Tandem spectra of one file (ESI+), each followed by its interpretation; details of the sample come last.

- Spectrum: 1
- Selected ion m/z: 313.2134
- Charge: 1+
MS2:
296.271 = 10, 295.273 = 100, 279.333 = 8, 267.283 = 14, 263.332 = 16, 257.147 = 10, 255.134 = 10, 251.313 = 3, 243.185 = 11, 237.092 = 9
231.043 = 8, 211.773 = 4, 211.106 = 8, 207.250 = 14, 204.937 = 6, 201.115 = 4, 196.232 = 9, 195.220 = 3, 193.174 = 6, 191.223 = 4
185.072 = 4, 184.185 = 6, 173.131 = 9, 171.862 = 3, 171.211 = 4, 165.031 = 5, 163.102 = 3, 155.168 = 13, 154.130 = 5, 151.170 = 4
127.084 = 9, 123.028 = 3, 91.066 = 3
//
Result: Ion formula C19H30NaO2+; adduct and structure open. This ion alone may not settle the call. Much of the strong signal is not assigned to this ion. RT 17.9 min.

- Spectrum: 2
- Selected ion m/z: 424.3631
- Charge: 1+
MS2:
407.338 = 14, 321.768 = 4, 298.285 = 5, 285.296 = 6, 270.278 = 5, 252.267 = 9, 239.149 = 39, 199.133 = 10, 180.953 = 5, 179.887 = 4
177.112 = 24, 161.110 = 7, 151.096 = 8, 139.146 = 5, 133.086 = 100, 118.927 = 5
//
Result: Likely Laureth-5, CCCCCCCCCCCCOCCOCCOCCOCCOCCO or a close isomer (C22H46O6, [M+NH4]+). Class: Organooxygen compounds. RT 18.4 min.
Peak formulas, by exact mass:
m/z 407.338 C22H47O6+ (loss of NH3)
m/z 239.149 C10H23O6+
m/z 199.133 C11H19O3+
m/z 151.096 C6H15O4+
Structure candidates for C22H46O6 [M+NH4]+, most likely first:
Laureth-5, CCCCCCCCCCCCOCCOCCOCCOCCOCCO (0.42)
not listed (0.58)

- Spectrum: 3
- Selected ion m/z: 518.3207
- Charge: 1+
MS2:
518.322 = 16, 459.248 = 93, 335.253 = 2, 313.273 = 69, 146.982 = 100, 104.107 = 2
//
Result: C24H50NNaO7P+; most likely C24H50NO7P as [M+Na]+. No structure assigned. RT 17.9 min.
Peak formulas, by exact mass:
m/z 518.322 C24H50NNaO7P+ precursor
m/z 459.248 C21H41NaO7P+ (loss of C3H9N)
m/z 313.273 C19H37O3+
m/z 146.982 C2H5NaO4P+

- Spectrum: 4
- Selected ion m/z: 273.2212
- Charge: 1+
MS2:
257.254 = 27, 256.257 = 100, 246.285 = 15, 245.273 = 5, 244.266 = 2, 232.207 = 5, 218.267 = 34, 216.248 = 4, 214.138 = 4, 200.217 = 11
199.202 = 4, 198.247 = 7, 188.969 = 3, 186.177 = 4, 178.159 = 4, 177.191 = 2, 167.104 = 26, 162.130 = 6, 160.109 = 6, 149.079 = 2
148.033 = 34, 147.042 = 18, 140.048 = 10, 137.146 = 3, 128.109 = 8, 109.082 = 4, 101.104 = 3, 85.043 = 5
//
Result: Ion formula C19H29O+; adduct and structure open. A better scan would help confirm this. Much of the strong signal is not assigned to this ion. RT 18.1 min.

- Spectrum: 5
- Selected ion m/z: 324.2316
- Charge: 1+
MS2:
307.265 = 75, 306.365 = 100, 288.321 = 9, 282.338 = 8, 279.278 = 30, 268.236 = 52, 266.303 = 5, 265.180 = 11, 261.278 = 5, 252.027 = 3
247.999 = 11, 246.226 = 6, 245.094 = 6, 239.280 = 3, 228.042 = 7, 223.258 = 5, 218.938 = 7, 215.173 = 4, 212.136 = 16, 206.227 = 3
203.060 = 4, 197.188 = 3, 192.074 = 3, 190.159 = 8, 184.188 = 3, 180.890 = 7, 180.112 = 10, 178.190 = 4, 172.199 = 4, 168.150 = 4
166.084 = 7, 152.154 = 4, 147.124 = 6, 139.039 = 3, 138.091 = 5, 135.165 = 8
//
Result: Ion formula C22H30NO+; adduct and structure open. A better scan would help confirm this. Much of the strong signal is not assigned to this ion. RT 18.0 min.

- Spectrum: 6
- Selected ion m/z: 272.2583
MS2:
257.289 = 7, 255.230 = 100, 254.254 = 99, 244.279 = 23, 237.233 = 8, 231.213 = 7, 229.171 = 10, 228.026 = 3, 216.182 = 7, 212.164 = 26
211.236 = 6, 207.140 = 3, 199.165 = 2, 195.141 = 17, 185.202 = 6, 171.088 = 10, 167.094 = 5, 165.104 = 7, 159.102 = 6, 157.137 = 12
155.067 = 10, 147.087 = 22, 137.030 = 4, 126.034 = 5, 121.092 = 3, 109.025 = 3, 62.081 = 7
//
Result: Ion formula C16H34NO2+; adduct and structure open. Much of the strong signal is not assigned to this ion. RT 17.7 min.

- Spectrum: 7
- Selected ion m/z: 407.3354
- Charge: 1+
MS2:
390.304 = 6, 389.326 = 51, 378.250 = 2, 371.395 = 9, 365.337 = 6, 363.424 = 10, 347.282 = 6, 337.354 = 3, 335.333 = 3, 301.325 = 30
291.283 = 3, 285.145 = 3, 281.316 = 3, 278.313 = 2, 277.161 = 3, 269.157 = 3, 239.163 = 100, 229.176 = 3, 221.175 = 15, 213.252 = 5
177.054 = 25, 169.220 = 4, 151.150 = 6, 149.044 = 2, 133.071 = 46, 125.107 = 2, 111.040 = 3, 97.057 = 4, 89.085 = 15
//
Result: Tentative composition C22H47O6+. A better scan would help confirm this. Much of the strong signal is not assigned to this ion. RT 17.8 min.

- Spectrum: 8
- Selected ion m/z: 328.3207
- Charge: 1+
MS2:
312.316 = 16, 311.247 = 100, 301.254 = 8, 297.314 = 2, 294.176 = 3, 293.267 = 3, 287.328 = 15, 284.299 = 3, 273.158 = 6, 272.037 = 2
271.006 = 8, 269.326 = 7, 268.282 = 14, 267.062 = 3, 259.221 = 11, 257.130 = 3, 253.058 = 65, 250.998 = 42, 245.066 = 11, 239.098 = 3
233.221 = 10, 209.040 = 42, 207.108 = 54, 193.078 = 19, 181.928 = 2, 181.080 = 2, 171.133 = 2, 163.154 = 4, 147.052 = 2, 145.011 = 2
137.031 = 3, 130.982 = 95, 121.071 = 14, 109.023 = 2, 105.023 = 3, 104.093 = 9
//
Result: Tentative composition C20H42NO2+. Much of the strong signal is not assigned to this ion. RT 18.4 min.

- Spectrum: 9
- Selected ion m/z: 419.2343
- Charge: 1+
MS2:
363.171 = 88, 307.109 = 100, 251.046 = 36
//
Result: [M+H]+ of C24H35O4P; a weak lead is CC(C)(C)c1ccc(OP(=O)(O)Oc2ccccc2C(C)(C)C)c(C(C)(C)C)c1 or something close to it. Class: Organic phosphoric acids and derivatives. RT 18.2 min.
Peak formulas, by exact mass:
m/z 363.171 C20H28O4P+ (loss of C4H8)
m/z 307.109 C16H20O4P+
m/z 251.046 C12H12O4P+
Structure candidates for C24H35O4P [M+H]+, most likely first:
CC(C)(C)c1ccc(OP(=O)(O)Oc2ccccc2C(C)(C)C)c(C(C)(C)C)c1 (0.11)
CC(C)(C)c1ccc(OP(=O)(O)Oc2ccc(C(C)(C)C)cc2C(C)(C)C)cc1 (in silico) (0.05)
not listed (0.84)

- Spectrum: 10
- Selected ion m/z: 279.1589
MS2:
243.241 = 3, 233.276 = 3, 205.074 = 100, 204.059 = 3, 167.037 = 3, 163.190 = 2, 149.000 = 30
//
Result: Ion formula C16H23O4+; adduct and structure open. A better scan would help confirm this. Much of the strong signal is not assigned to this ion. RT 18.4 min.

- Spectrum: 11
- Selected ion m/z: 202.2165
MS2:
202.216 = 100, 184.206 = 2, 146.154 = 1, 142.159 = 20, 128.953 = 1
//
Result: C12H28NO+; most likely C12H27NO as [M+H]+. No structure assigned. RT 18.1 min.
Peak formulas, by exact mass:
m/z 202.216 C12H28NO+ precursor
m/z 184.206 C12H26N+ (loss of H2O)
m/z 142.159 C9H20N+ (loss of C3H8O)

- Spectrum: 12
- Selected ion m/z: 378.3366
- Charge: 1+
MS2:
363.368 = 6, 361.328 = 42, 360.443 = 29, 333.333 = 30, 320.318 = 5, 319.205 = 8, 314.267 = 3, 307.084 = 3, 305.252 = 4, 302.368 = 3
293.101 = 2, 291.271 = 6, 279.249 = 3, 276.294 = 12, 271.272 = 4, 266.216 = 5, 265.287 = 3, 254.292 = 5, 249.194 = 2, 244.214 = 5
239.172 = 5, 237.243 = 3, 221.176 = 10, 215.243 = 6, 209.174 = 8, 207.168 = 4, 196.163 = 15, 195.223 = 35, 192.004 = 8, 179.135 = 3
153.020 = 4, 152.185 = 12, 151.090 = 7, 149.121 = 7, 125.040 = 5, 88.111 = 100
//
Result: Tentative composition C24H44NO2+. Much of the strong signal is not assigned to this ion. RT 17.6 min.

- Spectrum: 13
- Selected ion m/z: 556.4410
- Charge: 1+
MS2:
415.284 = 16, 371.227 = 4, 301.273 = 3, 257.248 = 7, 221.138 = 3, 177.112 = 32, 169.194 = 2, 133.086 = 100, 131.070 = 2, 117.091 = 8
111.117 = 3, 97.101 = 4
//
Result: [M+NH4]+ of C28H58O9; a weak lead is Octaethylene glycol monododecyl ether, CCCCCCCCCCCCOCCOCCOCCOCCOCCOCCOCCOCCO or something close to it. RT 17.6 min.
Peak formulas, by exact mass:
m/z 257.248 C16H33O2+
m/z 177.112 C8H17O4+
m/z 133.086 C6H13O3+
m/z 117.091 C6H13O2+
m/z 97.101 C7H13+
Structure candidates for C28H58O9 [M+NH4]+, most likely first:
Octaethylene glycol monododecyl ether, CCCCCCCCCCCCOCCOCCOCCOCCOCCOCCOCCOCCO (0.59)
not listed (0.41)

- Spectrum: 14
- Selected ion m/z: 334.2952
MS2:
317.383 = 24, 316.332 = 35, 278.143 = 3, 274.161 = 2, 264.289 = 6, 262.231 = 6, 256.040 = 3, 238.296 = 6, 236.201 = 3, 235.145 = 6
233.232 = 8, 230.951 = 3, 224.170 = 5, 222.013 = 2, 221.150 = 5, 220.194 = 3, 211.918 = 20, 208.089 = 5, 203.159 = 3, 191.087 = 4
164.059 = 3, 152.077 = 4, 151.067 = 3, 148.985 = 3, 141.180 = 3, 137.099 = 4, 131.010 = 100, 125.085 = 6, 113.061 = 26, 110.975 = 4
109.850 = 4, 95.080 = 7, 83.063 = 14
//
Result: Tentative composition C18H40NO4+. A better scan would help confirm this. Much of the strong signal is not assigned to this ion. RT 17.8 min.

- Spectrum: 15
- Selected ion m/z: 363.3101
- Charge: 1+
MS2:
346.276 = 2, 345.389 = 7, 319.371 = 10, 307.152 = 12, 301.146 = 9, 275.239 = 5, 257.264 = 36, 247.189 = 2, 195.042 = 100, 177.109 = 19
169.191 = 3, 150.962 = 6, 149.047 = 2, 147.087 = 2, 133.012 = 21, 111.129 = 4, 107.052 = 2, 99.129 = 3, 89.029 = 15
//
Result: Ion formula C20H43O5+; adduct and structure open. A better scan would help confirm this. RT 17.8 min.

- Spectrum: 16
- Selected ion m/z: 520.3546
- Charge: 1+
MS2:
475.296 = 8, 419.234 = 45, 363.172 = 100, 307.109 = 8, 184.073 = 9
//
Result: C30H51NO4P+; most likely C30H47O4P as [M+NH4]+. No structure assigned. RT 18.2 min.
Peak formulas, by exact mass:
m/z 475.296 C28H44O4P+ (loss of C2H7N)
m/z 419.234 C24H36O4P+
m/z 363.172 C20H28O4P+
m/z 307.109 C16H20O4P+
m/z 184.073 C5H15NO4P+
Structure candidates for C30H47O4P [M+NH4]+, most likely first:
bis(2,4-ditert-butylphenyl) ethyl phosphate, CCOP(=O)(Oc1ccc(C(C)(C)C)cc1C(C)(C)C)Oc1ccc(C(C)(C)C)cc1C(C)(C)C (0.39)
not listed (0.61)

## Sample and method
Organism: Homo sapiens
MS platform: LTQ Orbitrap Velos
Study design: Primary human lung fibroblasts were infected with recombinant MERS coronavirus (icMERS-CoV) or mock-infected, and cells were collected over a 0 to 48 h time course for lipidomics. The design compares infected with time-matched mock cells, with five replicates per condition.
Material: primary lung fibroblasts
Time: 12 h
Treatment: icMERS-CoV infection
Method: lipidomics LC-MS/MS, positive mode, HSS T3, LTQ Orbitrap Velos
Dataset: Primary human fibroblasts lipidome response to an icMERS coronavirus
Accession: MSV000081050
